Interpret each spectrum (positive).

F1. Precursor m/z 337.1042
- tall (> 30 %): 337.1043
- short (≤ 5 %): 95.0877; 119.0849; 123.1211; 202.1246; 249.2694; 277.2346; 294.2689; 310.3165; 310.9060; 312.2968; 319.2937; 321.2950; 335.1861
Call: Composition C18H18NaO5+; not identified further. This ion alone may not settle the call. RT = 492 s

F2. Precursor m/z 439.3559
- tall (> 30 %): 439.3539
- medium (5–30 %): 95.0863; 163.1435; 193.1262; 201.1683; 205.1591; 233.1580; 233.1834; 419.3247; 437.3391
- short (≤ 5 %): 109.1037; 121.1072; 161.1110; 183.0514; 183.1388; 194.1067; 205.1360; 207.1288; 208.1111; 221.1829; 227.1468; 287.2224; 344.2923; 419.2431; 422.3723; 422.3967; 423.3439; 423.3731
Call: Best ion formula, uncertain: C30H47O2+. RT = 499 s

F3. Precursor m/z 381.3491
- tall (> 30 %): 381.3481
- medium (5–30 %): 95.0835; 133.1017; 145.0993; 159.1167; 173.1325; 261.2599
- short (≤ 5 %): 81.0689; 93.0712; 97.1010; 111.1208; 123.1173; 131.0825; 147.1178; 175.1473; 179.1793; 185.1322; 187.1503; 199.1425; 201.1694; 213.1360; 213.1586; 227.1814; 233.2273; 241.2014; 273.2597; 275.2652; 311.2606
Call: Best ion formula, uncertain: C28H45+. RT = 492 s.
Structure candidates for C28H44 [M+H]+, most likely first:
CC(C)C(C)C=CC(C)C1CCC2C3=CCC4CC=CCC4(C)C3CCC21C, p=0.18
C=C(CCC(C)C1CCC2C3CC=C4C=CCCC4(C)C3CCC12C)C(C)C, p=0.13
CC=C(C)C1CCC2C3CCC4CC5(CCC4(C)C3=CCC12C)CC5(C)CC, p=0.08
none of these, p=0.61
Peaks:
273.2597 = C20H33+
261.2599 = C19H33+
233.2273 = C17H29+
227.1814 = C17H23+
187.1503 = C14H19+
185.1322 = C14H17+
179.1793 = C13H23+
175.1473 = C13H19+
173.1325 = C13H17+
159.1167 = C12H15+
147.1178 = C11H15+
133.1017 = C10H13+
123.1173 = C9H15+
97.1010 = C7H13+
93.0712 = C7H9+
81.0689 = C6H9+

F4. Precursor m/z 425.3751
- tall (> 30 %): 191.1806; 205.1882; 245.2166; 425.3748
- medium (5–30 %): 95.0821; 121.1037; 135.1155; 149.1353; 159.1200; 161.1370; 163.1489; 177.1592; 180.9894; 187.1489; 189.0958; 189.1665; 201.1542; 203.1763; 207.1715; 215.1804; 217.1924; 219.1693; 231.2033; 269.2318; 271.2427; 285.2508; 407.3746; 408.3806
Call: Best ion formula, uncertain: C30H49O+. Much of the strong signal is not assigned to this ion. RT = 490 s

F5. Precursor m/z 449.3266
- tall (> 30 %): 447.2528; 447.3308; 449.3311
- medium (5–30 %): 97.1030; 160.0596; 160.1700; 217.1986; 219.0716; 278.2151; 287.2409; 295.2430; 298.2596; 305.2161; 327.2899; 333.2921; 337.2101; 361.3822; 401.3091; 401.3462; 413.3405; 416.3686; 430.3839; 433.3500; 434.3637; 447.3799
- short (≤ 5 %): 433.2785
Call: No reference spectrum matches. No formula scored well. By mass alone: 160.1700 C9H22NO+, 97.1030 C7H13+. RT = 493 s

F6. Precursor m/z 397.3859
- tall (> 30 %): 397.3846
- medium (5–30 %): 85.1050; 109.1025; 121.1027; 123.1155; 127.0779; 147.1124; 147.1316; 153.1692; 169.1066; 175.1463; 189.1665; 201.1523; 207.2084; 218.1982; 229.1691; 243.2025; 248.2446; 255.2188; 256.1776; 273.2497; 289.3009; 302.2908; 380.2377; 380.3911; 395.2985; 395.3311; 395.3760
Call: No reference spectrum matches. No formula scored well. By mass alone: 121.1027 C9H13+, 109.1025 C8H13+. RT = 494 s

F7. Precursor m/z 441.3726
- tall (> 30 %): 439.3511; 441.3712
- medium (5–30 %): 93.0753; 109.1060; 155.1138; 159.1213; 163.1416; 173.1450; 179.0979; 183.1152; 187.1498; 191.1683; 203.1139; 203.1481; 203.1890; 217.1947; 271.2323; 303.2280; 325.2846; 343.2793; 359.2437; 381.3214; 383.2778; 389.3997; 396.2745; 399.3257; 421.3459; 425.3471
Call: Best ion formula, uncertain: C30H49O2+. A better scan would help confirm this. Much of the strong signal is not assigned to this ion. RT = 493 s

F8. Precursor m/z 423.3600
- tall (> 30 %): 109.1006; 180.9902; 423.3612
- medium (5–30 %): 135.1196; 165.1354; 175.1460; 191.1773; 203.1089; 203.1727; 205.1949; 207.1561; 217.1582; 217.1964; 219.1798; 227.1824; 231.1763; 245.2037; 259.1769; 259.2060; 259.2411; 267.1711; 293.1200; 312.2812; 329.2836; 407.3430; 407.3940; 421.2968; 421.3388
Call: Best ion formula, uncertain: C30H47O+. A better scan would help confirm this. Much of the strong signal is not assigned to this ion. RT = 500 s

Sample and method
Organism: Homo sapiens
MS platform: maXis
Preparation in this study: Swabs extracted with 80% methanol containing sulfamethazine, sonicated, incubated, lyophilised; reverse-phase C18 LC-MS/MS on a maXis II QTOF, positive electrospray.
Clinical group: deceased
Material: skin swab
Method: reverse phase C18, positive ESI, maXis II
Extract: 80% methanol
Treatment: decomposition of donor body outdoors
Dataset: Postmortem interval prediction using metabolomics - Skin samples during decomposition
